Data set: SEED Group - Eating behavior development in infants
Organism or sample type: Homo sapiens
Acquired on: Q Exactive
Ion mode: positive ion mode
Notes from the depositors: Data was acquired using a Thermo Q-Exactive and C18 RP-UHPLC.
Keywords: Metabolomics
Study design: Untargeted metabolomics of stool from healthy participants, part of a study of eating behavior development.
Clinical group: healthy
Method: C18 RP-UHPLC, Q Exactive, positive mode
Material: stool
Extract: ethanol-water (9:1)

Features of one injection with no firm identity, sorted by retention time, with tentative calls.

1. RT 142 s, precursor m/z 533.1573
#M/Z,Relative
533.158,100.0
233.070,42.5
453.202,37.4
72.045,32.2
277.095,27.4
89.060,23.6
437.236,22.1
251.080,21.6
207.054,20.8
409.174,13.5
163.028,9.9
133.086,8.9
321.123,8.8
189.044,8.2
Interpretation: Neutral losses: SO3 to 453.202. Fragments with one fitting formula: 89.060 C4H9O2+, 72.045 C3H6NO+. Often a marker: 89.060 (polyethylene glycol unit); isomers are possible.

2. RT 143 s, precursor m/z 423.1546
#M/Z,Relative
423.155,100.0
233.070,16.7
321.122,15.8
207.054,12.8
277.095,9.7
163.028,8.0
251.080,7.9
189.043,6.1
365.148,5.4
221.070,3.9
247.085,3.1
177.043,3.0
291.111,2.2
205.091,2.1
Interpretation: Reads as metal adduct ion. (p = 0.51)

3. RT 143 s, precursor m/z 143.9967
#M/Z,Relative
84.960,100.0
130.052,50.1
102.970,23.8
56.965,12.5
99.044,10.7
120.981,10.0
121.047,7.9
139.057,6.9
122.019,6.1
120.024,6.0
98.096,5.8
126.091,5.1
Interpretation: No confident match or formula.

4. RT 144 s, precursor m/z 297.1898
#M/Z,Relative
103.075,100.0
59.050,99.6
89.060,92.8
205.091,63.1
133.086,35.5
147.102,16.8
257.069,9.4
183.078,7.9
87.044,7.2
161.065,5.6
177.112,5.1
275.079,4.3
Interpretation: [M+H]+ of C13H28O7, probably hexaethylene glycol monomethyl ether, COCCOCCOCCOCCOCCOCCO. (p = 0.70).
Structure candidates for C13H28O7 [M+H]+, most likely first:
  hexaethylene glycol monomethyl ether, COCCOCCOCCOCCOCCOCCO, p=0.70
  something else, p=0.30

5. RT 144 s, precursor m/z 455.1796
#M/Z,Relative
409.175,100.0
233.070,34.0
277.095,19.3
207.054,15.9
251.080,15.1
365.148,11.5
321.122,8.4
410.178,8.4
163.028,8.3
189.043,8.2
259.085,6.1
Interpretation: Reads as metal adduct ion. (p = 0.56)

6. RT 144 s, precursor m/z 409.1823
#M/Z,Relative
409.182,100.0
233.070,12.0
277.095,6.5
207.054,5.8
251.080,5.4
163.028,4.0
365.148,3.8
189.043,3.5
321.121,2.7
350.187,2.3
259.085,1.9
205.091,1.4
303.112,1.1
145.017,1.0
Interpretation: Tentative composition C16H34KO9+. Another ion of the same compound would help confirm this.

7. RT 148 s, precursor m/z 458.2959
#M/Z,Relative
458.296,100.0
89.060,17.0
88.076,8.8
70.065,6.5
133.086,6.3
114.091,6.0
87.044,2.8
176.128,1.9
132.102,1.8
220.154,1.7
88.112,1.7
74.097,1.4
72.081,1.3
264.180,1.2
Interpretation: Tentative composition C20H44NO10+. (p = 0.51).
Structure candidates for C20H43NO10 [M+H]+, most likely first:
  NCCOCCOCCOCCOCCOCCOCCOCCOCCOCCO, p=0.11
  OCCOCCOCCOCCNCCOCCOCCOCCOCCOCCO, p=0.07
  something else, p=0.82

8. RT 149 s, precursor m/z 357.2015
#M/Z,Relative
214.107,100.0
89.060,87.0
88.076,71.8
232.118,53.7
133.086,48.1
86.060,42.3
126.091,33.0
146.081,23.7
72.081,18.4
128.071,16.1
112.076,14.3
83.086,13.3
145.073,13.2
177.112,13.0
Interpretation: Tentative composition C17H29N2O6+. A better scan would help confirm this. (p = 0.83)

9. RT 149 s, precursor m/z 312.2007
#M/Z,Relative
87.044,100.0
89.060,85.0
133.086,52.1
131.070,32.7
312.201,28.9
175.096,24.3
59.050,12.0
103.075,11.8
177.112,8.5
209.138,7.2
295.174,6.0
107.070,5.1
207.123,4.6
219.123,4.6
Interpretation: C13H30NO7+; most likely C13H26O7 as [M+NH4]+. No structure assigned. (p = 0.80).
Structure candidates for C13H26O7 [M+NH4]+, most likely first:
  COCCOCCOCCOCCOCCC(=O)OC, p=0.29
  OCCOCCOCCOCCOCCOCC1CO1, p=0.04
  COCCOCCOCCOCCOCCOCC=O, p=0.04
  something else, p=0.63

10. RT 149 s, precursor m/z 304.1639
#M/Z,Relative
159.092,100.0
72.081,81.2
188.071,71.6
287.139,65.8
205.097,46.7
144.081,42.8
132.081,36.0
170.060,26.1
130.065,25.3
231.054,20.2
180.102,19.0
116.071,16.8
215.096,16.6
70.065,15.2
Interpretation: Neutral losses: NH3 to 287.139. Likely Val-trp, CC(C)C(N)C(=O)NC(Cc1c[nH]c2ccccc12)C(=O)O or a close isomer (C16H21N3O3, [M+H]+). Likely class: Carboxylic acids and derivatives. (p = 0.71).
Structure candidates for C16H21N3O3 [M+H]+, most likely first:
  Val-trp, CC(C)C(N)C(=O)NC(Cc1c[nH]c2ccccc12)C(=O)O, p=0.71
  tryptophylvaline, CC(C)C(NC(=O)C(N)Cc1c[nH]c2ccccc12)C(=O)O, p=0.04
  2-(2-aminopentanoylamino)-3-(1H-indol-3-yl)propanoic acid, CCCC(N)C(=O)NC(Cc1c[nH]c2ccccc12)C(=O)O, p=0.03
  something else, p=0.22

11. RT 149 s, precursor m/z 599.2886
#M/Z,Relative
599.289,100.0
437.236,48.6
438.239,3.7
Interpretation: Neutral losses: C6H10O5 to 437.236. C24H48NaO15+; most likely C24H48O15 as [M+Na]+. No structure assigned. Likely class: Organooxygen compounds. Another ion of the same compound would help confirm this. (p = 0.92)

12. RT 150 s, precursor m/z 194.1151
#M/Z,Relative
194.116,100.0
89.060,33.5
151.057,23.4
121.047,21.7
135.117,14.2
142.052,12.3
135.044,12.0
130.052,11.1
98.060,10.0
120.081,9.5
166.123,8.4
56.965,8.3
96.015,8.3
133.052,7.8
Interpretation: Ion formula C9H17NNaO2+; adduct and structure open. Another ion of the same compound would help confirm this.

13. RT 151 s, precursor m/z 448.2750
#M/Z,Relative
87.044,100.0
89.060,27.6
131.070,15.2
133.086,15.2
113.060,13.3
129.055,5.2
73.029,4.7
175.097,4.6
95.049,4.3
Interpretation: Tentative composition C18H42NO11+. (p = 0.66)

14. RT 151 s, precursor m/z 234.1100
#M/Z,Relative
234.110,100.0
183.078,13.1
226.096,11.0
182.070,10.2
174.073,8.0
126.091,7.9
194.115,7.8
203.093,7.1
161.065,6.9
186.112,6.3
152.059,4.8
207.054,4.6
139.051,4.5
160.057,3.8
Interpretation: Ion formula C11H17NNaO3+; adduct and structure open. Another ion of the same compound would help confirm this.

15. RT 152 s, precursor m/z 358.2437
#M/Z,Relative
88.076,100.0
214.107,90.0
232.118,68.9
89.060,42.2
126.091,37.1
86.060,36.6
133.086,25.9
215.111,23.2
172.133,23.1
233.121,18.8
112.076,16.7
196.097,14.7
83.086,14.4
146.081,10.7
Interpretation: Ion formula C15H36NO8+; adduct and structure open. Likely class: Organooxygen compounds. A better scan would help confirm this. (p = 0.92)

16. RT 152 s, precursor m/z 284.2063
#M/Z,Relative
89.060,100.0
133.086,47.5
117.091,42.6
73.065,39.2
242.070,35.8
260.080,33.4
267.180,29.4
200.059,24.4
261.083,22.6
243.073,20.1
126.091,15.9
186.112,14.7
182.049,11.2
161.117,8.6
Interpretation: Neutral losses: NH3 to 267.180. Tentative composition C12H30NO6+. (p = 0.81).
Structure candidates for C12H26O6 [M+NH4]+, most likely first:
  3,6,9,12,15-Pentaoxaheptadecan-1-ol, CCOCCOCCOCCOCCOCCO, p=0.31
  something else, p=0.69

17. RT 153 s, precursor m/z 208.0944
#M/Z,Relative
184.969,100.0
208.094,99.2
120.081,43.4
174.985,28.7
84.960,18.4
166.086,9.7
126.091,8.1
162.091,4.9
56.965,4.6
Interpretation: Fragments with one fitting formula: 126.091 C7H12NO+.

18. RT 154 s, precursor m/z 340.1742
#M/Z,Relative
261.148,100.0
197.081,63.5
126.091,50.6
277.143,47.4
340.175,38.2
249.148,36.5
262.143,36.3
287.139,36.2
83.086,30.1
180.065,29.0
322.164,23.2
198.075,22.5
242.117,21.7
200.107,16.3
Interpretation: Neutral losses: H2O to 322.164. Tentative composition C17H26NO6+. (p = 0.63)

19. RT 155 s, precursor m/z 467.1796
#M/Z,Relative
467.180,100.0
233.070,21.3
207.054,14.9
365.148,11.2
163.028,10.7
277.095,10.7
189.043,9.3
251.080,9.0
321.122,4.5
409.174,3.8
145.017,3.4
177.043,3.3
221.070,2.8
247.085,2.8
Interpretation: Neutral losses: C6H10O4 to 321.122. Tentative composition C23H28N2NaO7+. Another ion of the same compound would help confirm this. (p = 0.55)

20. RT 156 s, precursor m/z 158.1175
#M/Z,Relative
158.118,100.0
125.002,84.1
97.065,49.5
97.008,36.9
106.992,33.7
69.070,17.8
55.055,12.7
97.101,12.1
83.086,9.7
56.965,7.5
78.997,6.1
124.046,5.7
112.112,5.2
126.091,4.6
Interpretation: Neutral losses: C2H5NO2 to 83.086. Ion formula C8H16NO2+; adduct and structure open. A better scan would help confirm this.

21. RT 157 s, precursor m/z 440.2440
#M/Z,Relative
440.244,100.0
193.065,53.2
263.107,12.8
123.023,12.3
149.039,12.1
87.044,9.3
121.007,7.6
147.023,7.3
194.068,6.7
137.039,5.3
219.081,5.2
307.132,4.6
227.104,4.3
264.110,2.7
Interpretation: Tentative composition C17H39NNaO10+. Another ion of the same compound would help confirm this.

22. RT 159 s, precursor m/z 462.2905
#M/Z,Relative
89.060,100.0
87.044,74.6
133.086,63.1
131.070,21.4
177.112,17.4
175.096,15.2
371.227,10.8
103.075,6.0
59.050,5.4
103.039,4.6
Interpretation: Neutral losses: C3H9NO2 to 371.227. Tentatively OCCOCCOCCOCCOCCOCCOCCOCCOCCOCO or a related isomer (C19H40O11, [M+NH4]+). (p = 0.51)

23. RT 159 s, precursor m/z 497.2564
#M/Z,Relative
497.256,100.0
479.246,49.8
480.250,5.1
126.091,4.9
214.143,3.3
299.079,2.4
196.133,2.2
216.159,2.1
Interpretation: Neutral losses: H2O to 479.246. Tentatively OCCOCCOCCOCCOCCOOCCOCCOCCOCCOCCO or a related isomer (C20H42O12, [M+Na]+). Likely class: Organooxygen compounds. Another ion of the same compound would help confirm this. (p = 0.52)

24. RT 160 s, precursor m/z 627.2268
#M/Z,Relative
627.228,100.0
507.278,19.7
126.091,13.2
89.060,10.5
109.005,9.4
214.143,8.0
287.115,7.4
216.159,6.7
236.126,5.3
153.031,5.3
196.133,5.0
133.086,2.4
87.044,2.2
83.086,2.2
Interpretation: Fragments with one fitting formula: 89.060 C4H9O2+, 87.044 C4H7O2+, 83.086 C6H11+. Often a marker: 89.060 (polyethylene glycol unit); isomers are possible.

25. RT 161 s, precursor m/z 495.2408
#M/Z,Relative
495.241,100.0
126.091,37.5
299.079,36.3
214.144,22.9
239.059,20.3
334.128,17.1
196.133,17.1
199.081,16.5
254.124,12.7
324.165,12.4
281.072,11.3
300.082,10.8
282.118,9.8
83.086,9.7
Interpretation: Tentative composition C20H40NaO12+. A better scan would help confirm this. Much of the strong signal is not assigned to this ion.

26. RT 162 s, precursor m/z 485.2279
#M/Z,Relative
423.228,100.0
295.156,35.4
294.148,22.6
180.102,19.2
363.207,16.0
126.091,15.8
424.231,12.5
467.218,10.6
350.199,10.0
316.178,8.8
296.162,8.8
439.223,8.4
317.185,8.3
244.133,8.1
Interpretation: Neutral losses: H2O to 467.218. Formula candidates: C26H33N2O7+ (score 0.89, explains 95%). Top candidate: [M+H]+ of C26H32N2O7.

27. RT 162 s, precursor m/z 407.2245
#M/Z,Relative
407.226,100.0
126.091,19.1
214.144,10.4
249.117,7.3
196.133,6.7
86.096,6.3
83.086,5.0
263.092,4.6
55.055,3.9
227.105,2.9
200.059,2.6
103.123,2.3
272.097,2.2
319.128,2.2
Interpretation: Fragments with one fitting formula: 103.123 C5H15N2+, 86.096 C5H12N+, 83.086 C6H11+, 55.055 C4H7+. Often a marker: 86.096 (leucine or isoleucine immonium); isomers are possible.

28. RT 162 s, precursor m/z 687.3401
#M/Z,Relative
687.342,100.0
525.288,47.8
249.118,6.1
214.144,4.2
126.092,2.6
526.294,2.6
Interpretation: Neutral losses: C6H10O5 to 525.288. C28H56NaO17+; most likely C28H56O17 as [M+Na]+. No structure assigned. Likely class: Organooxygen compounds. Another ion of the same compound would help confirm this. (p = 0.88)

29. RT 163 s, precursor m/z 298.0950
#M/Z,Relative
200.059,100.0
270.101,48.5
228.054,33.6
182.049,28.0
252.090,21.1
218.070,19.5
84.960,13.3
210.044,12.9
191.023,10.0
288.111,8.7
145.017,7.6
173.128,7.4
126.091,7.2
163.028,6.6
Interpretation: Neutral losses: CO to 270.101, CH2O2 to 252.090. Fragments with one fitting formula: 126.091 C7H12NO+. Formula candidates: C13H17ClN3O3+ (score 0.37, explains 69%).
